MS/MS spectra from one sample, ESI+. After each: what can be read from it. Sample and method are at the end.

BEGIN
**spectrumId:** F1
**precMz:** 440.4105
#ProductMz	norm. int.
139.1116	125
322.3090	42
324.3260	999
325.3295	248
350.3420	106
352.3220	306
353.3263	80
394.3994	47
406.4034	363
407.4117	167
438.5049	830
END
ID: C27H54NO3+; most likely C27H53NO3 as [M+H]+. No structure assigned. Observed at 10.0 min.

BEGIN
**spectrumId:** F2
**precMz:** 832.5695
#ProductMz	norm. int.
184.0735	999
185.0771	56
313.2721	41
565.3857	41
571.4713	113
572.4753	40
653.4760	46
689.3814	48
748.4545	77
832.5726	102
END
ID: C44H83NO11P+; most likely C44H82NO11P as [M+H]+. No structure assigned. Likely class: Glycerophospholipids. Estimated probability 0.76. Observed at 9.2 min.
Candidates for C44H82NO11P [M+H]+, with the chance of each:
  p-isopgf2-pc, CCCCCCCCCCCCCCCC(=O)OCC(COP(=O)([O-])OCC[N+](C)(C)C)OC(=O)CCCC=CCC1C(O)CC(O)C1C=CC(O)CCCCC, p=20%
  CCC=CCC(O)C=CC1OC(O)CC(O)C1CC=CCCCC(=O)OC(COCCCCCCCCCCCCCCCC)COP(=O)([O-])OCC[N+](C)(C)C, p=3%
  something else, p=77%
Peak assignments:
  184.0735: C5H15NO4P+
  565.3857: C29H58O8P+
  571.4713: C37H63O4+
  832.5726: C44H83NO11P+ precursor

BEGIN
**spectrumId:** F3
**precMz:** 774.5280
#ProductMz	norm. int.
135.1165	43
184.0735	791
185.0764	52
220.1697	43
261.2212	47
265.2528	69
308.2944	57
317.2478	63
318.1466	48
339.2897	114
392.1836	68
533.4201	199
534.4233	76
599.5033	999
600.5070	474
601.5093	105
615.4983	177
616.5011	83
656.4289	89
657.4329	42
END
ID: C41H77NO10P+; most likely C41H76NO10P as [M+H]+. No structure assigned. Likely class: Glycerophospholipids. Estimated probability 0.83. Observed at 9.5 min.
Peak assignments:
  135.1165: C10H15+
  184.0735: C5H15NO4P+
  220.1697: C14H22NO+
  261.2212: C18H29O+
  265.2528: C18H33O+
  308.2944: C20H38NO+
  317.2478: C21H33O2+
  318.1466: C14H25NO5P+
  339.2897: C21H39O3+
  392.1836: C17H31NO7P+
  533.4201: C33H57O5+
  599.5033: C39H67O4+
  615.4983: C39H67O5+
  656.4289: C35H63NO8P+

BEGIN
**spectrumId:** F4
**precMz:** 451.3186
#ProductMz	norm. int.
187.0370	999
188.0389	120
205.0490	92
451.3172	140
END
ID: Ion formula probably C28H44NaO3+. This ion alone may not settle the call. Estimated probability 0.85. Observed at 10.3 min.
Peak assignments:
  187.0370: C9H8NaO3+
  451.3172: C28H44NaO3+ precursor

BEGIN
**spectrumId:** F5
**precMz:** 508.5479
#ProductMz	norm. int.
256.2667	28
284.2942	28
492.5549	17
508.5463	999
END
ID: Ion formula probably C34H70NO+. A better scan would help confirm this. Observed at 11.9 min.

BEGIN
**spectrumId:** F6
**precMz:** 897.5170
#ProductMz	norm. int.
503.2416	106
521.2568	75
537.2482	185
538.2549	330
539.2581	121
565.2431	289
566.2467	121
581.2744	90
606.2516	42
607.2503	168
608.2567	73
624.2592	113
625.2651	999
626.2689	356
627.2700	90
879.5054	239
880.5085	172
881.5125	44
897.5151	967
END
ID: C55H69N4O7+; most likely C55H68N4O7 as [M+H]+. No structure assigned. Likely class: Tetrapyrroles and derivatives. Estimated probability 0.74. Observed at 11.9 min.
Peak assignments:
  538.2549: C29H36N3O7+
  565.2431: C33H33N4O5+
  581.2744: C34H37N4O5+
  607.2503: C41H35O5+
  608.2567: C39H34N3O4+
  624.2592: C35H36N4O7+•
  625.2651: C35H37N4O7+
  879.5054: C55H67N4O6+ (H2O lost)
  897.5151: C55H69N4O7+ precursor

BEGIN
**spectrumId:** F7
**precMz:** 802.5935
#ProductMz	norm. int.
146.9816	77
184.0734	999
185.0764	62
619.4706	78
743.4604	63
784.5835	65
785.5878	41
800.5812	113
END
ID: Probably PC 36:2;O, C44H84NO9P, as [M+H]+. Estimated probability 0.88. Observed at 11.3 min.
Peak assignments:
  184.0734: C5H15NO4P+
  619.4706: C34H68O7P+
  784.5835: C44H83NO8P+ (H2O lost)

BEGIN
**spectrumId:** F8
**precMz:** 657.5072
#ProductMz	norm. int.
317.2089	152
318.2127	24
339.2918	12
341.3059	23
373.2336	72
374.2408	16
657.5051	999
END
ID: Ion formula probably C39H70NaO6+. Observed at 11.3 min.
Peak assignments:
  317.2089: C18H30NaO3+
  341.3059: C21H41O3+
  657.5051: C39H70NaO6+ precursor

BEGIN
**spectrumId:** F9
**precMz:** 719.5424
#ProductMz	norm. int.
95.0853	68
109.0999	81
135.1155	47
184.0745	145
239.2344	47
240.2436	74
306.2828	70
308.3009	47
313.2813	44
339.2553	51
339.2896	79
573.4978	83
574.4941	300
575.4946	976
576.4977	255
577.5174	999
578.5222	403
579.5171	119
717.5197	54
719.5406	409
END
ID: Ion formula probably C39H77NO8P+. What was isolated is the M+1 isotope of that ion. Estimated probability 0.81. Observed at 11.1 min.

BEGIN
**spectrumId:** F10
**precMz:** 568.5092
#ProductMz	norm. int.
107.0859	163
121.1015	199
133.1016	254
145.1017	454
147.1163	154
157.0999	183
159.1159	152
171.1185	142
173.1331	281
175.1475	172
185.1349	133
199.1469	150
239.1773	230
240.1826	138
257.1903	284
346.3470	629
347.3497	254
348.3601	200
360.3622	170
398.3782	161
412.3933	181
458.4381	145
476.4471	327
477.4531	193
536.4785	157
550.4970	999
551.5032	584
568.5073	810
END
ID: Ion formula probably C38H66NO2+. Estimated probability 0.77. Observed at 10.8 min.
Candidates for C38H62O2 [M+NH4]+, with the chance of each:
  VAE 18:1, CCCCCCCCC=CCCCCCCCC(=O)OCC=C(C)C=CC=C(C)C=CC1=C(C)CCCC1(C)C, p=15%
  something else, p=85%
Peak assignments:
  107.0859: C8H11+
  121.1015: C9H13+
  133.1016: C10H13+
  145.1017: C11H13+
  147.1163: C11H15+
  173.1331: C13H17+
  175.1475: C13H19+
  257.1903: C18H25O+
  346.3470: C24H44N+
  360.3622: C25H46N+
  398.3782: C28H48N+
  412.3933: C29H50N+
  458.4381: C31H56NO+
  476.4471: C31H58NO2+ (C7H8 lost)
  550.4970: C38H64NO+ (H2O lost)
  568.5073: C38H66NO2+ precursor

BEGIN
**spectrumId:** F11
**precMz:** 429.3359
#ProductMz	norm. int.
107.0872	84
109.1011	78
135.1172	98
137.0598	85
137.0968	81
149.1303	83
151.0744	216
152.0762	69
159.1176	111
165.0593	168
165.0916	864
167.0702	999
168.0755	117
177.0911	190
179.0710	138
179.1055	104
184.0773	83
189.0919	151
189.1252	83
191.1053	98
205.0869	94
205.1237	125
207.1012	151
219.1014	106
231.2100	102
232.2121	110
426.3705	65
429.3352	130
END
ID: Ion formula probably C28H45O3+. Estimated probability 0.53. Observed at 10.3 min.
Peak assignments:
  109.1011: C8H13+
  135.1172: C10H15+
  137.0598: C8H9O2+
  137.0968: C9H13O+
  159.1176: C12H15+
  165.0916: C10H13O2+
  167.0702: C9H11O3+
  177.0911: C11H13O2+
  179.0710: C10H11O3+
  189.0919: C12H13O2+
  205.0869: C12H13O3+
  207.1012: C12H15O3+
  219.1014: C13H15O3+
  231.2100: C17H27+
  429.3352: C28H45O3+ precursor

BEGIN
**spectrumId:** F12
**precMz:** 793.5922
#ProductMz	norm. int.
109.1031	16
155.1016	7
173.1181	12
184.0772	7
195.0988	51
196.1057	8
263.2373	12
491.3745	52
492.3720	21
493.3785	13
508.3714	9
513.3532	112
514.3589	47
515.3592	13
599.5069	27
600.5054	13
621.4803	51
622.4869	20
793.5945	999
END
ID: Ion formula probably C48H82NaO7+. Observed at 12.5 min.

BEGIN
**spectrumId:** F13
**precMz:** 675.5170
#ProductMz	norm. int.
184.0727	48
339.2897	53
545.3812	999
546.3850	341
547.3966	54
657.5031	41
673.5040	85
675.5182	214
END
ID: Ion formula probably C39H72NaO7+. Estimated probability 0.51. Observed at 11.0 min.
Peak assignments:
  339.2897: C21H39O3+
  545.3812: C31H54NaO6+
  547.3966: C31H56NaO6+
  675.5182: C39H72NaO7+ precursor

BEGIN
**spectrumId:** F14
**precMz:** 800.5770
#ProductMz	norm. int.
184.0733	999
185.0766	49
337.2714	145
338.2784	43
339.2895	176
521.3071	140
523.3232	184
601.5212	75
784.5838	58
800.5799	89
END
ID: Tentatively the lipid PC 36:3;O (C44H82NO9P, [M+H]+). A better scan would help confirm this. Estimated probability 0.52. Observed at 11.3 min.
Peak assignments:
  184.0733: C5H15NO4P+
  339.2895: C21H39O3+
  601.5212: C39H69O4+

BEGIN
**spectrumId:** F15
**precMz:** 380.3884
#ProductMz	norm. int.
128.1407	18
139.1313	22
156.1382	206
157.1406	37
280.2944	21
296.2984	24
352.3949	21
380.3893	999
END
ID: The ion is C25H50NO+. A better scan would help confirm this. Estimated probability 0.95. Observed at 10.4 min.
Peak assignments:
  156.1382: C9H18NO+
  352.3949: C24H50N+ (CO lost)
  380.3893: C25H50NO+ precursor

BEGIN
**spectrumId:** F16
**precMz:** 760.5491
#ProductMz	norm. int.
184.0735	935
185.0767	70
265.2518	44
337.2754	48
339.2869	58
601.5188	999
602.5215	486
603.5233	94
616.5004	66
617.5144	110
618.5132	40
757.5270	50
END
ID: Ion formula probably C41H79NO9P+. Likely class: Glycerophospholipids. Estimated probability 0.76. Observed at 9.9 min.
Peak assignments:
  184.0735: C5H15NO4P+
  265.2518: C18H33O+
  337.2754: C21H37O3+
  601.5188: C39H69O4+
  617.5144: C39H69O5+

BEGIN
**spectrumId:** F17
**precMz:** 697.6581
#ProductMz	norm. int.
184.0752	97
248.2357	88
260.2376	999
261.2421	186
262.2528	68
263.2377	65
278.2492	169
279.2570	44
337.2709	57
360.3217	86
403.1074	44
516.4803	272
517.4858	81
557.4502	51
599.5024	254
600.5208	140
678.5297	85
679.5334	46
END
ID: Ion formula probably C44H86N2NaO2+. A better scan would help confirm this. Estimated probability 0.81. Observed at 9.8 min.
Peak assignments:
  248.2357: C15H31NNa+
  260.2376: C18H30N+
  262.2528: C18H32N+
  263.2377: C18H31O+
  278.2492: C18H32NO+
  516.4803: C34H62NO2+

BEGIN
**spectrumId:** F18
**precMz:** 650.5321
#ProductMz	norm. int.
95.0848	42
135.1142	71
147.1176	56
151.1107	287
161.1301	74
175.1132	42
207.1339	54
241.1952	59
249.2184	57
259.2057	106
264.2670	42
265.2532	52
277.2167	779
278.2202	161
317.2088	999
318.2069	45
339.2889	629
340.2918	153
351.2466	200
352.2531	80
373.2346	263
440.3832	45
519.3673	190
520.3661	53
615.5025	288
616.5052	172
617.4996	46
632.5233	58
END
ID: Formula candidates: C34H72N3O8+ (score 0.27, explains 64%). Fragments with one fitting formula: 147.1176 C11H15+. Observed at 11.0 min.

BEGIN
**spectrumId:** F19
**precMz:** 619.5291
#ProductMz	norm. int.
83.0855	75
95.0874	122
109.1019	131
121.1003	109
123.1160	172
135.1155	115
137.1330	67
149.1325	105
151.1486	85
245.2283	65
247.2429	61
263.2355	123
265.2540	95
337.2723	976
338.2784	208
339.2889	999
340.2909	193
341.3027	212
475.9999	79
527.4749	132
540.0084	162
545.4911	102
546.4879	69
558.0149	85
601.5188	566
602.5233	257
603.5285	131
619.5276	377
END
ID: The ion is C39H71O5+. A better scan would help confirm this. Observed at 11.3 min.

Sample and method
Source given for the study: food metagenome
MS platform: maXis
Material: food and beverage
Extract: ethanol
Method: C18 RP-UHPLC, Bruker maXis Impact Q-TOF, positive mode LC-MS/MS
Project: Global Foodomics dataset 3500
Repository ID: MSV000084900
